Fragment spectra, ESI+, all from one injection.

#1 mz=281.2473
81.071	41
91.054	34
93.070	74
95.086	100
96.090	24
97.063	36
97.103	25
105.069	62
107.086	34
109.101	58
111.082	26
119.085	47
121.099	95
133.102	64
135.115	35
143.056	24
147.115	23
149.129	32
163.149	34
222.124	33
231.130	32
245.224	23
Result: Composition C18H33O2+; not identified further. Some main peaks are unassigned, so the spectrum may be mixed. RT = 6.7 min

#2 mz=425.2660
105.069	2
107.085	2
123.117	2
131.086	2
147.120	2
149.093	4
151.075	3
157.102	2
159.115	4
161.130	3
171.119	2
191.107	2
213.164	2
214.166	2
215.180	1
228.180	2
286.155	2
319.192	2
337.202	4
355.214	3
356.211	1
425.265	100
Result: Ion formula probably C25H38NaO4+. This scan alone may not settle the call. RT = 6.8 min.
Peak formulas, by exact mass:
- 105.069: C8H9+
- 107.085: C8H11+
- 123.117: C9H15+
- 131.086: C10H11+
- 149.093: C8H14NaO+
- 151.075: C9H11O2+
- 157.102: C12H13+
- 191.107: C12H15O2+
- 213.164: C16H21+
- 215.180: C16H23+
- 319.192: C19H27O4+ (C6H11Na lost)
- 425.265: C25H38NaO4+ (precursor)

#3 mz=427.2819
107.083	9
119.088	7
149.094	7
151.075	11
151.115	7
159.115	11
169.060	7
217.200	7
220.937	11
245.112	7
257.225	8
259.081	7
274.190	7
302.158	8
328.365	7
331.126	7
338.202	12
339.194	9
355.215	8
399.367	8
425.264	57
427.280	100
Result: Composition C25H40NaO4+; not identified further. Another ion of the same compound would help confirm this. RT = 6.8 min

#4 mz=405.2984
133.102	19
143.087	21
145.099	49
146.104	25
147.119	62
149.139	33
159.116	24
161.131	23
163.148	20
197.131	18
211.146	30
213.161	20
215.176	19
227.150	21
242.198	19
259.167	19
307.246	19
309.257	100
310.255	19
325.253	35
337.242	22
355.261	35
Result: Ion formula probably C25H41O4+. Some main peaks are unassigned, so the spectrum may be mixed. RT = 6.9 min

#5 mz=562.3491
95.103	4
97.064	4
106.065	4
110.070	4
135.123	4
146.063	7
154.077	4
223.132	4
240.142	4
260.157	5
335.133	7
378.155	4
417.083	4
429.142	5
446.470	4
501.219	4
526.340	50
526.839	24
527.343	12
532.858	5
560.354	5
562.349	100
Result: By mass alone: 106.065 C7H8N+. RT = 6.9 min

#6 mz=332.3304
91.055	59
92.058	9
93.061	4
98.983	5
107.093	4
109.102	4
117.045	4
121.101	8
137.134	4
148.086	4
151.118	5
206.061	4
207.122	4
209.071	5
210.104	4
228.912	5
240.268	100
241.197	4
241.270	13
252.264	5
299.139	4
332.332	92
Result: Tentatively Benzyl-dimethyl-tetradecylammonium, CCCCCCCCCCCCCC[N+](C)(C)Cc1ccccc1 or a related isomer (C23H42N, [M]+). This scan alone may not settle the call. RT = 6.9 min.
Ranked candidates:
- Benzyl-dimethyl-tetradecylammonium, CCCCCCCCCCCCCC[N+](C)(C)Cc1ccccc1 as [M]+ (52%)
- N-benzylhexadecan-1-amine, CCCCCCCCCCCCCCCCNCc1ccccc1 as [M+H]+ (3%)
- none of these (45%)
Peak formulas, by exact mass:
- 91.055: C7H7+
- 109.102: C8H13+
- 121.101: C9H13+
- 240.268: C16H34N+ (C7H8 lost)
- 332.332: C23H42N+ (precursor)

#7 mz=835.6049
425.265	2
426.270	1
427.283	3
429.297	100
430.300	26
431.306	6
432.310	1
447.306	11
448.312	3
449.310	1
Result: Ion formula probably C50H84NaO8+. Likely class: Steroids and steroid derivatives. RT = 7.0 min

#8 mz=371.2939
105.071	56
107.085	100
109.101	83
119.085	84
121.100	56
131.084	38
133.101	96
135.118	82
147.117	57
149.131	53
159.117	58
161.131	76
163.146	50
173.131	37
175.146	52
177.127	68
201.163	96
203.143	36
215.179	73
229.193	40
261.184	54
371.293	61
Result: Composition C25H39O2+; not identified further. Likely class: Steroids and steroid derivatives. This scan alone may not settle the call. RT = 7.0 min.
Peak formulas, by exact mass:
- 105.071: C8H9+
- 107.085: C8H11+
- 109.101: C8H13+
- 119.085: C9H11+
- 121.100: C9H13+
- 131.084: C10H11+
- 133.101: C10H13+
- 135.118: C10H15+
- 147.117: C11H15+
- 149.131: C11H17+
- 159.117: C12H15+
- 161.131: C12H17+
- 173.131: C13H17+ (C12H22O2 lost)
- 177.127: C12H17O+ (C13H22O lost)
- 201.163: C15H21+ (C10H18O2 lost)
- 203.143: C14H19O+ (C11H20O lost)
- 215.179: C16H23+ (C9H16O2 lost)
- 229.193: C17H25+ (C8H14O2 lost)
- 261.184: C17H25O2+ (C8H14 lost)
- 371.293: C25H39O2+ (precursor)

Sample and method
Species: Mus musculus
Acquired on: maXis
Time: day after treatment: d8
Method: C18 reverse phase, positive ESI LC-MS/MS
Material: feces
Treatment: drinking water only (control)
Treatment stage: Post-treatment
Keywords: Metabolomics
